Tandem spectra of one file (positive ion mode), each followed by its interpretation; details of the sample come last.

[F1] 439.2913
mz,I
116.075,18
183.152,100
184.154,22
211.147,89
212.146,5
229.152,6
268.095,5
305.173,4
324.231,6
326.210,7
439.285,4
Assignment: Best ion formula, uncertain: C22H39N4O5+. Some main peaks are unassigned, so the spectrum may be mixed. RT = 3.3 min

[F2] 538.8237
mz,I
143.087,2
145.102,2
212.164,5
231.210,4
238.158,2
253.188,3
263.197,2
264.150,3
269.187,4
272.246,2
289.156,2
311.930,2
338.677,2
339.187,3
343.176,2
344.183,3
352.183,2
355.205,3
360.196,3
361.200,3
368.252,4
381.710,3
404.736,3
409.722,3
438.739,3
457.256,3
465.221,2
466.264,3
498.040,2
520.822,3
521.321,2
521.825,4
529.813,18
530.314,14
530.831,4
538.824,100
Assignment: Small ions: 145.102 C11H13+, 143.087 C11H11+. Formula: undetermined. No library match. RT = 6.3 min

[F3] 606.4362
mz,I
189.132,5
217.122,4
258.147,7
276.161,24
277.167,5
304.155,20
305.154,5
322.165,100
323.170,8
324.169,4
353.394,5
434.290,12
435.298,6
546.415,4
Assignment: Candidate ion formulas, none certain: C35H60NO7+ (score 0.41, explains 79%). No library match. RT = 8.6 min

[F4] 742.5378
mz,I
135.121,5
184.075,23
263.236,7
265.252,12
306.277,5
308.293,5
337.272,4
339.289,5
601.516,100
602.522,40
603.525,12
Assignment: Ion formula C41H77NO8P+; adduct and structure open. A better scan would help confirm this. RT = 8.7 min.
Peak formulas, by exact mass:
  m/z 184.075 C5H15NO4P+

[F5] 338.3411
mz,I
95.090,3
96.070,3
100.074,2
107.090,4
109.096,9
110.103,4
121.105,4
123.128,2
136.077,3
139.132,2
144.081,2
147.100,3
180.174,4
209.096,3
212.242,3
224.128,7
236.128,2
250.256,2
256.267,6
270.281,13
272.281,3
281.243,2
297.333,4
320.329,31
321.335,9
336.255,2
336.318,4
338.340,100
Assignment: Precursor loses C5H8 to 270.281. Small ions: 136.077 C8H10NO+. Formula: undetermined. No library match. RT = 9.1 min

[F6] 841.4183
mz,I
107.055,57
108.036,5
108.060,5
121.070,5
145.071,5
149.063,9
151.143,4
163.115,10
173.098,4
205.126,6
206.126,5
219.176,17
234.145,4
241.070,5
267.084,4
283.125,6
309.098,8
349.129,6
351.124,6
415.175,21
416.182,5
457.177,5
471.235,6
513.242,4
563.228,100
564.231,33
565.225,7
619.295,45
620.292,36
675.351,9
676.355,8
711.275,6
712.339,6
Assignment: [M+H]+ of C49H60O12; best candidate, uncertain: CC(C)(C)c1cc(CCC(=O)OCC(COC(=O)CCc2ccc(O)cc2)(COC(=O)CCc2ccc(O)cc2)COC(=O)CCc2ccc(O)cc2)cc(C(C)(C)C)c1O. RT = 9.7 min.
Chance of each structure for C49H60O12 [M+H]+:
  CC(C)(C)c1cc(CCC(=O)OCC(COC(=O)CCc2ccc(O)cc2)(COC(=O)CCc2ccc(O)cc2)COC(=O)CCc2ccc(O)cc2)cc(C(C)(C)C)c1O, p=0.63
  something else, p=0.37
Peak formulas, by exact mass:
  m/z 173.098 C12H13O+
  m/z 219.176 C15H23O+
  m/z 241.070 C11H13O6+
  m/z 309.098 C15H17O7+
  m/z 349.129 C18H21O7+
  m/z 351.124 C21H19O5+
  m/z 415.175 C23H27O7+
  m/z 471.235 C34H31O2+
  m/z 513.242 C36H33O3+
  m/z 563.228 C32H35O9+
  m/z 565.225 C35H33O7+
  m/z 619.295 C36H43O9+
  m/z 675.351 C47H47O4+

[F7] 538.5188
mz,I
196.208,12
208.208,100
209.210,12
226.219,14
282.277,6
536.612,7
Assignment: A weak lead: Cer 34:1;O2, C34H67NO3, [M+H]+. RT = 9.9 min.
Peak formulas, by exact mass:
  m/z 196.208 C13H26N+
  m/z 208.208 C14H26N+
  m/z 226.219 C14H28NO+

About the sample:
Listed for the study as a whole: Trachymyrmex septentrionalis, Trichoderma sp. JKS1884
MS platform: maXis
Treatment: PBS control
Extract: dichloromethane:methanol 2:1
Time: day 4
Material: ants
Project: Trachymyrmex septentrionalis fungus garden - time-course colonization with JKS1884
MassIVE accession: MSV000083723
